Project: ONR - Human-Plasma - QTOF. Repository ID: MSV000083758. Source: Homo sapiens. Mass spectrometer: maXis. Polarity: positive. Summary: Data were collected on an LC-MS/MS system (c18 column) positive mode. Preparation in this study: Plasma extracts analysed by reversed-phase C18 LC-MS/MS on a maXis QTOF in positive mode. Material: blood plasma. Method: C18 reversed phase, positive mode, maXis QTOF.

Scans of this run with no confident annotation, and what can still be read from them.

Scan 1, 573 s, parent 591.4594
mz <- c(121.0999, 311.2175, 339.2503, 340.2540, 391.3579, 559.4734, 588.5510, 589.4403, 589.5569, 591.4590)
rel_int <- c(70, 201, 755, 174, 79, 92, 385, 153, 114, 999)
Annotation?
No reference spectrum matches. Formula: undetermined. Fragments with one fitting formula: 121.0999 C9H13+.

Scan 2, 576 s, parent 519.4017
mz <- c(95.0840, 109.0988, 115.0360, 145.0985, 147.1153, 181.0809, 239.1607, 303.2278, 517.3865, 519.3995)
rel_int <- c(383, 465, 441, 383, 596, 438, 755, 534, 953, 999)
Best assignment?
Ion formula probably C32H55O5+.

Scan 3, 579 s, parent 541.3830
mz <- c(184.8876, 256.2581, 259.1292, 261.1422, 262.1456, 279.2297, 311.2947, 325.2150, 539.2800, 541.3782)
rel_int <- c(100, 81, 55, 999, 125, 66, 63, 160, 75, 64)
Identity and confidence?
Ion formula probably C32H54NaO5+. This ion alone may not settle the call. Confidence 0.73.
Annotated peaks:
- 541.3782 precursor
- 279.2297 C18H31O2+
- 261.1422 C14H22NaO3+
